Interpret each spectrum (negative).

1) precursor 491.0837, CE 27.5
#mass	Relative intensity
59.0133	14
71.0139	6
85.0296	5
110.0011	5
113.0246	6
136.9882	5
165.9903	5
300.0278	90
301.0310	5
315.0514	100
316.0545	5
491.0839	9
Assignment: [M-H]- of C22H20O13; probably COc1cc(-c2oc3cc(O)cc(O)c3c(=O)c2OC2OC(C(=O)O)C(O)C(O)C2O)ccc1O or a near isomer.
Possible structures for C22H20O13 [M-H]- (probability): 37% COc1cc(-c2oc3cc(O)cc(O)c3c(=O)c2OC2OC(C(=O)O)C(O)C(O)C2O)ccc1O; 63% none of these
Annotated peaks: 59.0133 = C2H3O2-; 71.0139 = C3H3O2-; 85.0296 = C4H5O2-; 113.0246 = C5H5O3-; 300.0278 = C15H8O7-•; 315.0514 = C16H11O7- loss of C6H8O6; 491.0839 = precursor

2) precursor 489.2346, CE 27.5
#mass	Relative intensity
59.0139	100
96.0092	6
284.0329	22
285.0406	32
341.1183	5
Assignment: Best ion formula, uncertain: C23H37O11-.
Annotated peaks: 59.0139 = C2H3O2-

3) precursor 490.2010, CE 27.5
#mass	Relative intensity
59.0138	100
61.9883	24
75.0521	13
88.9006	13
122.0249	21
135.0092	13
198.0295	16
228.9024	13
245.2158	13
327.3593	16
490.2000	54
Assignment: Small ions: 59.0138 C2H3O2-. Candidate ion formulas, none certain: C25H33NO7P- 0.46. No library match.

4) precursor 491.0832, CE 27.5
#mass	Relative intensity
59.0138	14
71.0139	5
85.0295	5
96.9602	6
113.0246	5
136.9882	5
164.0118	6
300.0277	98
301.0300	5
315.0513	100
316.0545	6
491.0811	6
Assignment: [M-H]- of C22H20O13; probably COc1cc(-c2oc3cc(O)cc(O)c3c(=O)c2OC2OC(C(=O)O)C(O)C(O)C2O)ccc1O or a near isomer.
Possible structures for C22H20O13 [M-H]- (probability): 37% COc1cc(-c2oc3cc(O)cc(O)c3c(=O)c2OC2OC(C(=O)O)C(O)C(O)C2O)ccc1O; 63% none of these
Annotated peaks: 59.0138 = C2H3O2-; 71.0139 = C3H3O2-; 85.0295 = C4H5O2-; 113.0246 = C5H5O3-; 300.0277 = C15H8O7-•; 315.0513 = C16H11O7- loss of C6H8O6; 491.0811 = precursor

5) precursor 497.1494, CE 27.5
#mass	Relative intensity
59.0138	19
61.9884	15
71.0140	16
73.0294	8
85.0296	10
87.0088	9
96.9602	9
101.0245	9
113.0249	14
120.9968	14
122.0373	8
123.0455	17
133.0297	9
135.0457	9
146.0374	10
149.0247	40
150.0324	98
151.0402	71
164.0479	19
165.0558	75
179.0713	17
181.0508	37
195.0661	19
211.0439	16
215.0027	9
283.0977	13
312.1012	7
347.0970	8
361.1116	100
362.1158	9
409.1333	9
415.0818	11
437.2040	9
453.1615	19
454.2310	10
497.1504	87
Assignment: Small ions: 123.0455 C7H7O2-, 113.0249 C5H5O3-, 101.0245 C4H5O3-, 87.0088 C3H3O3-, 85.0296 C4H5O2-, 73.0294 C3H5O2-, 71.0140 C3H3O2-, 59.0138 C2H3O2-. No confident formula. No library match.

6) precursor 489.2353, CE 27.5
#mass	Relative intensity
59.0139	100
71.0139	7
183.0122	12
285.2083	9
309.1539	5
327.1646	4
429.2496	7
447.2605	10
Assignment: Small ions: 71.0139 C3H3O2-, 59.0139 C2H3O2-. Candidate ion formulas, none certain: C24H41O6S2- 0.08. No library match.

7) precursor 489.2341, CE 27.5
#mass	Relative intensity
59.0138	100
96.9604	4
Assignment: Best ion formula, uncertain: C23H37O11-.
Annotated peaks: 59.0138 = C2H3O2-

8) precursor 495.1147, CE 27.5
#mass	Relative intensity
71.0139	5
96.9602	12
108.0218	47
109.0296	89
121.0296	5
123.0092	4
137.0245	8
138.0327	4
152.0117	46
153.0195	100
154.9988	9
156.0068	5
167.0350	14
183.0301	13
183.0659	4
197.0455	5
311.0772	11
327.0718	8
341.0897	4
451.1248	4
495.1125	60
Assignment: [M-H]- of C22H24O13; a weak lead is COc1cc(C(=O)OCC2OC(Oc3ccc(O)c(C(=O)O)c3)C(O)C(O)C2O)cc(OC)c1O or something close to it. Likely class: Tannins.
Possible structures for C22H24O13 [M-H]- (probability): 60% COc1cc(C(=O)OCC2OC(Oc3ccc(O)c(C(=O)O)c3)C(O)C(O)C2O)cc(OC)c1O; 40% none of these
Annotated peaks: 71.0139 = C3H3O2-; 108.0218 = C6H4O2-•; 109.0296 = C6H5O2-; 121.0296 = C7H5O2-; 137.0245 = C7H5O3-; 152.0117 = C7H4O4-•; 153.0195 = C7H5O4-; 167.0350 = C8H7O4-; 183.0301 = C8H7O5-; 183.0659 = C9H11O4-; 197.0455 = C9H9O5-; 311.0772 = C14H15O8- loss of C8H8O5; 327.0718 = C14H15O9- loss of C8H8O4; 451.1248 = C21H23O11- loss of CO2; 495.1125 = precursor

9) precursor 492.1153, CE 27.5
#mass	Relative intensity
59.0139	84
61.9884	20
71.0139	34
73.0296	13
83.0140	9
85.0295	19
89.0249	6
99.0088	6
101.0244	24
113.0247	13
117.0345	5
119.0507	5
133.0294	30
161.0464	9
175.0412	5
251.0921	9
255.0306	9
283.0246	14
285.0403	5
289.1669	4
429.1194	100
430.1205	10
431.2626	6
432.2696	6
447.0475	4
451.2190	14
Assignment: Best ion formula, uncertain: C22H22NO12-.
Annotated peaks: 59.0139 = C2H3O2-; 71.0139 = C3H3O2-; 73.0296 = C3H5O2-; 83.0140 = C4H3O2-; 85.0295 = C4H5O2-; 89.0249 = C3H5O3-; 99.0088 = C4H3O3-; 101.0244 = C4H5O3-; 113.0247 = C5H5O3-; 117.0345 = C8H5O-; 119.0507 = C8H7O-; 133.0294 = C8H5O2-; 161.0464 = C6H9O5-; 175.0412 = C10H7O3-; 251.0921 = C13H15O5-; 285.0403 = C15H9O6-

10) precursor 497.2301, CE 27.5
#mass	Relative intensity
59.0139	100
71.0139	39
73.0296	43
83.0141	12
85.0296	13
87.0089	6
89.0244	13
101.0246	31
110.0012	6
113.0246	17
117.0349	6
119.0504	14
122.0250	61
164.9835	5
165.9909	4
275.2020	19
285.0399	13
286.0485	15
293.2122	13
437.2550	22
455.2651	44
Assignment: Small ions: 113.0246 C5H5O3-, 101.0246 C4H5O3-, 89.0244 C3H5O3-, 87.0089 C3H3O3-, 85.0296 C4H5O2-, 83.0141 C4H3O2-, 73.0296 C3H5O2-, 71.0139 C3H3O2-, 59.0139 C2H3O2-. Often a marker: 113.0246 (hexuronic acid or hexose fragment); isomers are possible. No confident formula. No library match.

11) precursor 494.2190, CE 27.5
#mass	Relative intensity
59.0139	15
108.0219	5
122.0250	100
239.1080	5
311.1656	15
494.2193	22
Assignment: C28H32NO7-; most likely C28H33NO7 as [M-H]-. No structure assigned.
Possible structures for C28H33NO7 [M-H]- (probability): 5% 6-O-acetylscutehenanine A, CC(=O)OC1C(OC(=O)c2cccnc2)C(C)(O)C(C)(C=CC2=CC(=O)OC2)C2CCC=C(C)C12C; 5% Scutebarbatine K(rel), CC(=O)OC1C(OC(=O)c2cccnc2)C2(C)C(C)=CCCC2C(C)(C=CC2=CC(=O)OC2)C1(C)O; 90% none of these
Annotated peaks: 59.0139 = C2H3O2-; 122.0250 = C6H4NO2-; 239.1080 = C16H15O2-; 311.1656 = C20H23O3- loss of C8H9NO4; 494.2193 = precursor

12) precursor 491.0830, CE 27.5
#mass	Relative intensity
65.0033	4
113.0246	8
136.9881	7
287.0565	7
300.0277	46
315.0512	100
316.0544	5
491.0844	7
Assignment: [M-H]- of C22H20O13; probably COc1cc(-c2oc3cc(O)cc(O)c3c(=O)c2OC2OC(C(=O)O)C(O)C(O)C2O)ccc1O or a near isomer.
Possible structures for C22H20O13 [M-H]- (probability): 37% COc1cc(-c2oc3cc(O)cc(O)c3c(=O)c2OC2OC(C(=O)O)C(O)C(O)C2O)ccc1O; 63% none of these
Annotated peaks: 65.0033 = C4HO-; 113.0246 = C5H5O3-; 287.0565 = C15H11O6-; 300.0277 = C15H8O7-•; 315.0512 = C16H11O7- loss of C6H8O6; 491.0844 = precursor

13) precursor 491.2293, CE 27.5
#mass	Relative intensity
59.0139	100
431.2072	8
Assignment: Best ion formula, uncertain: C26H35O9-.
Possible structures for C26H36O9 [M-H]- (probability): 19% Weisiensin A, C=C1C(=O)C23CC1CC(OC(C)=O)C2C1(C)C(OC(C)=O)CC(O)C(C)(C)C1C(O)C3OC(C)=O; 81% none of these
Annotated peaks: 59.0139 = C2H3O2-; 431.2072 = C24H31O7- loss of C2H4O2

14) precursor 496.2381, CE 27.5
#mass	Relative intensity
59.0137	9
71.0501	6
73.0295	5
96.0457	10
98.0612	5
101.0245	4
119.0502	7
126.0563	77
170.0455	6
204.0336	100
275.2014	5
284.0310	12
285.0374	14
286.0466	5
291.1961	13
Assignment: Small ions: 126.0563 C6H8NO2-, 96.0457 C5H6NO-, 73.0295 C3H5O2-, 71.0501 C4H7O-, 59.0137 C2H3O2-. Candidate ion formulas, none certain: C25H38NO7S- 0.23. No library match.

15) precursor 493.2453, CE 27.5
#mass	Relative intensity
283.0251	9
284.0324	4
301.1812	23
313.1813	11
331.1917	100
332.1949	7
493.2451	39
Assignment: Precursor loses C6H10O5 to 331.1917, C6H12O6 to 313.1813. No confident formula. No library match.

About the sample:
Organism listed for the study: Scutellaria barbata
Instrument: Q Exactive
Dataset: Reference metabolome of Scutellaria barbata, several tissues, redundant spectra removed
